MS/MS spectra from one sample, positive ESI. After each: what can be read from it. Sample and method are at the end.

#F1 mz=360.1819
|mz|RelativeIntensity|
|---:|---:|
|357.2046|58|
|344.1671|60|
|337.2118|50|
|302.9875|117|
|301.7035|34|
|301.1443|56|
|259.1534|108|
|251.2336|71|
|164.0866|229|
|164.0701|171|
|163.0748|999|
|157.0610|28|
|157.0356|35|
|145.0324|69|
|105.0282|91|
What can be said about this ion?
The ion is C20H26NO5+. This scan alone may not settle the call. (p = 0.93). It comes off at 6.3 min.
Fragment ions: m/z 301.1443 C18H21O4+ (C2H5NO lost); m/z 164.0701 C9H10NO2+; m/z 163.0748 C10H11O2+
Ranked candidates for C20H22O5 [M+NH4]+: Di(propylene glycol) dibenzoate, CC(COCC(C)OC(=O)c1ccccc1)OC(=O)c1ccccc1 (0.30); not listed (0.70)

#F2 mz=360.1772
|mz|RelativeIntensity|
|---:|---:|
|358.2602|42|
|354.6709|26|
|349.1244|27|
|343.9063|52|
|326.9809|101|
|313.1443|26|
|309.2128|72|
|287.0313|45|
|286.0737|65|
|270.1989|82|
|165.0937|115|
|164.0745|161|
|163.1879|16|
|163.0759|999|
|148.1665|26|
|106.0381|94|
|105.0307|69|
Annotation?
[M+NH4]+ of C20H22O5; probably Di(propylene glycol) dibenzoate, CC(COCC(C)OC(=O)c1ccccc1)OC(=O)c1ccccc1 or a near isomer. Likely class: Benzene and substituted derivatives. This scan alone may not settle the call. (p = 0.78). It comes off at 6.4 min.
Fragment ions: m/z 163.0759 C10H11O2+
Ranked candidates for C20H22O5 [M+NH4]+: Di(propylene glycol) dibenzoate, CC(COCC(C)OC(=O)c1ccccc1)OC(=O)c1ccccc1 (0.46); 2-(2-benzoyloxypropoxy)propyl benzoate, CC(COC(=O)c1ccccc1)OCC(C)OC(=O)c1ccccc1 (0.19); 2-(1-benzoyloxypropan-2-yloxy)propyl benzoate, CC(COC(=O)c1ccccc1)OC(C)COC(=O)c1ccccc1 (0.09); 3-(3-benzoyloxypropoxy)propyl benzoate, O=C(OCCCOCCCOC(=O)c1ccccc1)c1ccccc1 (0.08); not listed (0.18)

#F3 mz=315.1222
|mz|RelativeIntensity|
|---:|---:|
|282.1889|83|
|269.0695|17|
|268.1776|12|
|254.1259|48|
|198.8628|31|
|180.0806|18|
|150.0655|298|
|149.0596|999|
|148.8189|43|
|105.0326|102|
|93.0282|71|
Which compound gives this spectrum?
Likely Diethylene glycol dibenzoate, O=C(OCCOCCOC(=O)c1ccccc1)c1ccccc1 (C18H18O5, [M+H]+). This scan alone may not settle the call. (p = 0.85). It comes off at 6.4 min.
Fragment ions: m/z 149.0596 C9H9O2+ (*CCOC(=O)c1ccccc1); m/z 105.0326 C7H5O+ benzoyl
Ranked candidates for C18H18O5 [M+H]+: Diethylene glycol dibenzoate, O=C(OCCOCCOC(=O)c1ccccc1)c1ccccc1 (0.85); not listed (0.15)

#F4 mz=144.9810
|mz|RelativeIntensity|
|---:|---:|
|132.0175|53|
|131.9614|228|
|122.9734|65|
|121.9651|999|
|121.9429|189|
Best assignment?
Ion formula probably C5H2N2NaS+. This scan alone may not settle the call. Much of the strong signal is not assigned to this ion. It comes off at 6.4 min.

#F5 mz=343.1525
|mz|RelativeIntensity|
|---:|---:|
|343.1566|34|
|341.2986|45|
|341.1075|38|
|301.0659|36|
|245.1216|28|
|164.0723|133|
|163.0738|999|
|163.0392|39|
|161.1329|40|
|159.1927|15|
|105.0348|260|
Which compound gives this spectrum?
[M+H]+ of C20H22O5; best candidate, uncertain: Di(propylene glycol) dibenzoate, CC(COCC(C)OC(=O)c1ccccc1)OC(=O)c1ccccc1. Likely class: Benzene and substituted derivatives. This scan alone may not settle the call. (p = 0.57). It comes off at 6.4 min.
Fragment ions: m/z 343.1566 precursor; m/z 163.0738 C10H11O2+; m/z 161.1329 C12H17+; m/z 105.0348 C7H5O+
Ranked candidates for C20H22O5 [M+H]+: Di(propylene glycol) dibenzoate, CC(COCC(C)OC(=O)c1ccccc1)OC(=O)c1ccccc1 (0.57); 2-(2-benzoyloxypropoxy)propyl benzoate, CC(COC(=O)c1ccccc1)OCC(C)OC(=O)c1ccccc1 (0.10); 3-(3-benzoyloxypropoxy)propyl benzoate, O=C(OCCCOCCCOC(=O)c1ccccc1)c1ccccc1 (0.09); 2-(1-benzoyloxypropan-2-yloxy)propyl benzoate, CC(COC(=O)c1ccccc1)OC(C)COC(=O)c1ccccc1 (0.08); not listed (0.16)

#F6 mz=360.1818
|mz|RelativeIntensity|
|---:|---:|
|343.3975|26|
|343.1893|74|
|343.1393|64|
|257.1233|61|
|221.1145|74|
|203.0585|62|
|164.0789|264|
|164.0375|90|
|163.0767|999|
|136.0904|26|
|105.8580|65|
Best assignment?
[M+NH4]+ of C20H22O5; best candidate, uncertain: Di(propylene glycol) dibenzoate, CC(COCC(C)OC(=O)c1ccccc1)OC(=O)c1ccccc1. Likely class: Benzene and substituted derivatives. This scan alone may not settle the call. (p = 0.56). It comes off at 6.4 min.
Fragment ions: m/z 163.0767 C10H11O2+
Ranked candidates for C20H22O5 [M+NH4]+: Di(propylene glycol) dibenzoate, CC(COCC(C)OC(=O)c1ccccc1)OC(=O)c1ccccc1 (0.56); 2-(2-benzoyloxypropoxy)propyl benzoate, CC(COC(=O)c1ccccc1)OCC(C)OC(=O)c1ccccc1 (0.10); 2-(1-benzoyloxypropan-2-yloxy)propyl benzoate, CC(COC(=O)c1ccccc1)OC(C)COC(=O)c1ccccc1 (0.05); 3-(3-benzoyloxypropoxy)propyl benzoate, O=C(OCCCOCCCOC(=O)c1ccccc1)c1ccccc1 (0.04); not listed (0.25)

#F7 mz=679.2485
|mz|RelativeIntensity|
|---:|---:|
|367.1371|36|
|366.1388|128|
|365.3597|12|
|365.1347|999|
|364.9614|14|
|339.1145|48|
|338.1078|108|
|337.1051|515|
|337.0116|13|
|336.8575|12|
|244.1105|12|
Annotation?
Formula candidates: C40H39O10+ (90% of fragment height). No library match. It comes off at 6.5 min.

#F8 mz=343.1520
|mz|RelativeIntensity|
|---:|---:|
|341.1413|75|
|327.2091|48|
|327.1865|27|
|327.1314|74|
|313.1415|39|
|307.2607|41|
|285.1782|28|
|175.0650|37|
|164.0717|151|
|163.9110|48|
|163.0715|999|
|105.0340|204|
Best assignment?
The ion is C20H23O5+. This scan alone may not settle the call. Much of the strong signal is not assigned to this ion. It comes off at 6.5 min.

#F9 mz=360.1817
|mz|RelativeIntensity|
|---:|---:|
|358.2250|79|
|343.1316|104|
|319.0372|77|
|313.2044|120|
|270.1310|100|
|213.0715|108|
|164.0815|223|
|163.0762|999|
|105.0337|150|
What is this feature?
[M+NH4]+ of C20H22O5; best candidate, uncertain: Di(propylene glycol) dibenzoate, CC(COCC(C)OC(=O)c1ccccc1)OC(=O)c1ccccc1. Likely class: Benzene and substituted derivatives. (p = 0.60). It comes off at 6.6 min.
Fragment ions: m/z 270.1310 C13H20NO5+ (C7H6 lost); m/z 213.0715 C17H9+; m/z 163.0762 C10H11O2+; m/z 105.0337 C7H5O+
Ranked candidates for C20H22O5 [M+NH4]+: Di(propylene glycol) dibenzoate, CC(COCC(C)OC(=O)c1ccccc1)OC(=O)c1ccccc1 (0.60); 2-(2-benzoyloxypropoxy)propyl benzoate, CC(COC(=O)c1ccccc1)OCC(C)OC(=O)c1ccccc1 (0.14); 2-(1-benzoyloxypropan-2-yloxy)propyl benzoate, CC(COC(=O)c1ccccc1)OC(C)COC(=O)c1ccccc1 (0.06); 3-(3-benzoyloxypropoxy)propyl benzoate, O=C(OCCCOCCCOC(=O)c1ccccc1)c1ccccc1 (0.04); not listed (0.16)

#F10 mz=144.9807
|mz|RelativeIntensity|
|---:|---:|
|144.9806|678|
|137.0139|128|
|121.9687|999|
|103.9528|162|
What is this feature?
Ion formula probably C2H7ClO3P+. This scan alone may not settle the call. Much of the strong signal is not assigned to this ion. It comes off at 6.7 min.

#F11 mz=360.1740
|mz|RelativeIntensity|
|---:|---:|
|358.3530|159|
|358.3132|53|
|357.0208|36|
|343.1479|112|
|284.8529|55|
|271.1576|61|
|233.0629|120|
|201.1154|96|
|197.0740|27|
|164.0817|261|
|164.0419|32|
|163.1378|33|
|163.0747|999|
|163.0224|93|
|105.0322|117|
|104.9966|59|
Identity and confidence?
Precursor loses NH3 to 343.1479. Formula candidates: C19H26N3O2S+ (76% of fragment height). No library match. It comes off at 6.7 min.

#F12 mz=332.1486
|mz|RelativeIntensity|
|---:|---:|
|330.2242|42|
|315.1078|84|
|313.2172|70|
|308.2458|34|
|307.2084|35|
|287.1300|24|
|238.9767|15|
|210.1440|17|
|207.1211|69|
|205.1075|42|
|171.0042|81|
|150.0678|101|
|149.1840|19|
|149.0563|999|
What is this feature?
Ion formula probably C18H22NO5+. This scan alone may not settle the call. Much of the strong signal is not assigned to this ion. It comes off at 6.7 min.

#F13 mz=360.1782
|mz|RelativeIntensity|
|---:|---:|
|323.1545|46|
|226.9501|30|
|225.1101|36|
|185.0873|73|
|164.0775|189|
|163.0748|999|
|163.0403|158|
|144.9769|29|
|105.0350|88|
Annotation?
[M+NH4]+ of C20H22O5; best candidate, uncertain: Di(propylene glycol) dibenzoate, CC(COCC(C)OC(=O)c1ccccc1)OC(=O)c1ccccc1. (p = 0.61). It comes off at 6.8 min.
Fragment ions: m/z 163.0748 C10H11O2+; m/z 163.0403 C9H7O3+; m/z 105.0350 C7H5O+
Ranked candidates for C20H22O5 [M+NH4]+: Di(propylene glycol) dibenzoate, CC(COCC(C)OC(=O)c1ccccc1)OC(=O)c1ccccc1 (0.61); 2-(2-benzoyloxypropoxy)propyl benzoate, CC(COC(=O)c1ccccc1)OCC(C)OC(=O)c1ccccc1 (0.14); 2-(1-benzoyloxypropan-2-yloxy)propyl benzoate, CC(COC(=O)c1ccccc1)OC(C)COC(=O)c1ccccc1 (0.06); 3-(3-benzoyloxypropoxy)propyl benzoate, O=C(OCCCOCCCOC(=O)c1ccccc1)c1ccccc1 (0.04); not listed (0.15)

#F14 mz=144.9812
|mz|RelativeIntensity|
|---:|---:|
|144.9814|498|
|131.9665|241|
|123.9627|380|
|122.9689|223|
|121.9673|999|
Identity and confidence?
Reads as inorganic or metal-containing ion. (p = 0.80). It comes off at 7.0 min.

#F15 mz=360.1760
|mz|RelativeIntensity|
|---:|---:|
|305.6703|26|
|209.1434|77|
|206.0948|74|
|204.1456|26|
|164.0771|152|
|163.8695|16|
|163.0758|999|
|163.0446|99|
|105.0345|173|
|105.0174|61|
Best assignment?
[M+NH4]+ of C20H22O5; best candidate, uncertain: Di(propylene glycol) dibenzoate, CC(COCC(C)OC(=O)c1ccccc1)OC(=O)c1ccccc1. Likely class: Benzene and substituted derivatives. (p = 0.61). It comes off at 7.1 min.
Fragment ions: m/z 163.0758 C10H11O2+; m/z 105.0345 C7H5O+; m/z 105.0174 C3H5O4+
Ranked candidates for C20H22O5 [M+NH4]+: Di(propylene glycol) dibenzoate, CC(COCC(C)OC(=O)c1ccccc1)OC(=O)c1ccccc1 (0.61); 2-(2-benzoyloxypropoxy)propyl benzoate, CC(COC(=O)c1ccccc1)OCC(C)OC(=O)c1ccccc1 (0.14); 2-(1-benzoyloxypropan-2-yloxy)propyl benzoate, CC(COC(=O)c1ccccc1)OC(C)COC(=O)c1ccccc1 (0.06); 3-(3-benzoyloxypropoxy)propyl benzoate, O=C(OCCCOCCCOC(=O)c1ccccc1)c1ccccc1 (0.04); not listed (0.15)

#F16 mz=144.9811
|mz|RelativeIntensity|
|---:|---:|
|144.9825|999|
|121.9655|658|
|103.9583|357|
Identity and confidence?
Ion formula probably C5H2N2NaS+. This scan alone may not settle the call. It comes off at 7.1 min.

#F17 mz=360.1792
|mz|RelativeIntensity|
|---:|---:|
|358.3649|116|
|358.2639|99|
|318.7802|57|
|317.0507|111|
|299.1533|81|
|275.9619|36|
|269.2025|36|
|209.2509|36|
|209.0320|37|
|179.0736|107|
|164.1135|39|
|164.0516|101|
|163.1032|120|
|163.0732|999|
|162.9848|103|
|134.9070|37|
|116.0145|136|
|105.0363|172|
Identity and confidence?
Ion formula probably C20H26NO5+. This scan alone may not settle the call. Much of the strong signal is not assigned to this ion. It comes off at 7.1 min.

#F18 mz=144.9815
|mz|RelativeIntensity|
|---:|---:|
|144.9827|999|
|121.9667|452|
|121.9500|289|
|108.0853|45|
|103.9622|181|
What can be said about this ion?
Ion formula probably C2H7ClO3P+. It comes off at 7.3 min.

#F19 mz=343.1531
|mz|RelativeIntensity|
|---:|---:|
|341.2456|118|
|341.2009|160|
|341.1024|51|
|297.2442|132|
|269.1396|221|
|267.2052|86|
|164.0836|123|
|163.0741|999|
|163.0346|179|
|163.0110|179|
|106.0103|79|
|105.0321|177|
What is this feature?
Likely Di(propylene glycol) dibenzoate, CC(COCC(C)OC(=O)c1ccccc1)OC(=O)c1ccccc1 (C20H22O5, [M+H]+). (p = 0.81). It comes off at 7.6 min.
Fragment ions: m/z 163.0741 C10H11O2+ (*CC(C)OC(=O)c1ccccc1); m/z 105.0321 C7H5O+ benzoyl
Ranked candidates for C20H22O5 [M+H]+: Di(propylene glycol) dibenzoate, CC(COCC(C)OC(=O)c1ccccc1)OC(=O)c1ccccc1 (0.81); 3-(3-benzoyloxypropoxy)propyl benzoate, O=C(OCCCOCCCOC(=O)c1ccccc1)c1ccccc1 (0.06); 2-(2-benzoyloxypropoxy)propyl benzoate, CC(COC(=O)c1ccccc1)OCC(C)OC(=O)c1ccccc1 (0.06); not listed (0.07)

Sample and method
MS platform: maXis
Study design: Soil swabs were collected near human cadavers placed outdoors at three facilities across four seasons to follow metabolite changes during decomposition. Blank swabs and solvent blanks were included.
Run type: blank
Method: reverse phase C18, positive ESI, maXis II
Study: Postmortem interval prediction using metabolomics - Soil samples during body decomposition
